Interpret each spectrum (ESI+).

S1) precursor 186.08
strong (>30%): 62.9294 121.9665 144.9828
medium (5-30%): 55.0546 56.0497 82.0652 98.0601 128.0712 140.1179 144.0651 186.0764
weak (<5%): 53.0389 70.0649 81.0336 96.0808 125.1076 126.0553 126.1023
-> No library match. Formula: undetermined. Low-mass fragments fit 82.0652 C5H8N+, 56.0497 C3H6N+, 55.0546 C4H7+. tR 8.2 min.

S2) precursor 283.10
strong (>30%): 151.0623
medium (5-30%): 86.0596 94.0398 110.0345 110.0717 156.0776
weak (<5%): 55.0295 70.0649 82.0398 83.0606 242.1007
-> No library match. Formula: undetermined. Low-mass fragments fit 110.0717 C5H8N3+, 110.0345 C4H4N3O+, 94.0398 C4H4N3+, 86.0596 C4H8NO+. tR 8.3 min.

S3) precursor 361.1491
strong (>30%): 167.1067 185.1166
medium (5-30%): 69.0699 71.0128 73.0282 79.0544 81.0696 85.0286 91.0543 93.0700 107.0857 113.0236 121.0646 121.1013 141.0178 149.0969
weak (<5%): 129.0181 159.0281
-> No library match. Formula: undetermined. Low-mass fragments fit 167.1067 C10H15O2+, 121.1013 C9H13+, 121.0646 C8H9O+, 113.0236 C5H5O3+, 107.0857 C8H11+, 93.0700 C7H9+, 91.0543 C7H7+, 85.0286 C4H5O2+, 81.0696 C6H9+, 79.0544 C6H7+, 73.0282 C3H5O2+, 71.0128 C3H3O2+, 69.0699 C5H9+. tR 8.3 min.

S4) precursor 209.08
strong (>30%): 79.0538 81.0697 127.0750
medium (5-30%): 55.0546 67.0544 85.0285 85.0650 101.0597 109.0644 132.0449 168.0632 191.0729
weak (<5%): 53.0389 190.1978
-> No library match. Formula: undetermined. Low-mass fragments fit 127.0750 C7H11O2+, 109.0644 C7H9O+, 101.0597 C5H9O2+, 85.0650 C5H9O+, 85.0285 C4H5O2+, 81.0697 C6H9+, 79.0538 C6H7+, 67.0544 C5H7+, 55.0546 C4H7+. tR 8.3 min.

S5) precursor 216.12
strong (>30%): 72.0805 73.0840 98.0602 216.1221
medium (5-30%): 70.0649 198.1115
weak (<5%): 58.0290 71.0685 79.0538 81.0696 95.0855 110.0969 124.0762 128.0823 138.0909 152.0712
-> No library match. Formula: undetermined. Low-mass fragments fit 72.0805 C4H10N+. tR 8.4 min.

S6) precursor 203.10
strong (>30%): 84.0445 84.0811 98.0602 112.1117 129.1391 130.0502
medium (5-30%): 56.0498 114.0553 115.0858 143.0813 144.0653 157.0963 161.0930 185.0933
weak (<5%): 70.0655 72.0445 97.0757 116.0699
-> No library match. Formula: undetermined. tR 8.4 min.

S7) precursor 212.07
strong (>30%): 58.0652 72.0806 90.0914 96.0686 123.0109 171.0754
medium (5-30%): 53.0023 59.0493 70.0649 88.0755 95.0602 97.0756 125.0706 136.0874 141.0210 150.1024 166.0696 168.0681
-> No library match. Formula: undetermined. Low-mass fragments fit 97.0756 C5H9N2+, 95.0602 C5H7N2+, 90.0914 C4H12NO+, 88.0755 C4H10NO+, 72.0806 C4H10N+, 70.0649 C4H8N+, 59.0493 C3H7O+, 58.0652 C3H8N+. tR 8.4 min.

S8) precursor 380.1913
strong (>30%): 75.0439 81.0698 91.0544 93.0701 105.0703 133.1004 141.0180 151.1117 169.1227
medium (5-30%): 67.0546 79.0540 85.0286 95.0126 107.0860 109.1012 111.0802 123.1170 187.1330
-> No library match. Formula: undetermined. Low-mass fragments fit 169.1227 C10H17O2+, 151.1117 C10H15O+, 141.0180 C6H5O4+, 123.1170 C9H15+, 111.0802 C7H11O+, 109.1012 C8H13+, 107.0860 C8H11+, 105.0703 C8H9+, 95.0126 C5H3O2+, 93.0701 C7H9+, 91.0544 C7H7+, 85.0286 C4H5O2+, 81.0698 C6H9+, 79.0540 C6H7+, 75.0439 C3H7O2+, 67.0546 C5H7+. tR 8.5 min.

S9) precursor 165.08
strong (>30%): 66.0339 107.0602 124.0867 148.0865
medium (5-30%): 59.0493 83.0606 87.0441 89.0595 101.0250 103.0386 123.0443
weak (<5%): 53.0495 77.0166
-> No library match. Formula: undetermined. Low-mass fragments fit 123.0443 C7H7O2+, 89.0595 C4H9O2+, 59.0493 C3H7O+. tR 8.7 min.

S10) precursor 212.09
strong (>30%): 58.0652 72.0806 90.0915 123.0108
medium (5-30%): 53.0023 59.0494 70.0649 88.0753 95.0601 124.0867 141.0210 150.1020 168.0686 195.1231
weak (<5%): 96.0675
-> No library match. Formula: undetermined. Low-mass fragments fit 95.0601 C5H7N2+, 90.0915 C4H12NO+, 88.0753 C4H10NO+, 72.0806 C4H10N+, 70.0649 C4H8N+, 59.0494 C3H7O+, 58.0652 C3H8N+. tR 8.8 min.

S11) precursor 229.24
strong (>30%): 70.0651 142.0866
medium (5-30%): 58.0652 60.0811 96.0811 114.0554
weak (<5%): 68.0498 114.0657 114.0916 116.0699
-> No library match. Formula: undetermined. Low-mass fragments fit 70.0651 C4H8N+, 60.0811 C3H10N+, 58.0652 C3H8N+. tR 8.8 min.

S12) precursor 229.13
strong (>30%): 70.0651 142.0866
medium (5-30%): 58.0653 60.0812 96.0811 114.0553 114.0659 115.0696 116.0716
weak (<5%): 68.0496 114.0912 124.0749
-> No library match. Formula: undetermined. Low-mass fragments fit 142.0866 C7H12NO2+, 114.0659 C4H8N3O+, 114.0553 C5H8NO2+, 96.0811 C6H10N+, 70.0651 C4H8N+, 60.0812 C3H10N+, 58.0653 C3H8N+. tR 9.1 min.

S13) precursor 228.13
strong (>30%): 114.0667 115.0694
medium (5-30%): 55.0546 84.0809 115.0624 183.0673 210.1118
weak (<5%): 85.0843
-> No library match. Formula: undetermined. tR 9.4 min.

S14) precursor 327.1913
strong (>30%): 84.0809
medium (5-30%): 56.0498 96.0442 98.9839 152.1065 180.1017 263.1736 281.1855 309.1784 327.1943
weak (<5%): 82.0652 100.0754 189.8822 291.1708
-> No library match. Formula: undetermined. Low-mass fragments fit 96.0442 C5H6NO+, 84.0809 C5H10N+, 56.0498 C3H6N+. tR 9.4 min.

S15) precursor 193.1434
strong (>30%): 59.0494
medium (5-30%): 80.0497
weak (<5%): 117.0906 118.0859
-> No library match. Formula: undetermined. Low-mass fragments fit 80.0497 C5H6N+, 59.0494 C3H7O+. tR 9.4 min.

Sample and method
Organism: Homo sapiens
Mass spectrometer: Q Exactive
Smoking: Smoker
Material: urine
Clinical group: resistant hypertension patients
Method: pHILIC, Q Exactive, positive mode MS/MS
Extract: chloroform/methanol/water (1:3:1)
Project: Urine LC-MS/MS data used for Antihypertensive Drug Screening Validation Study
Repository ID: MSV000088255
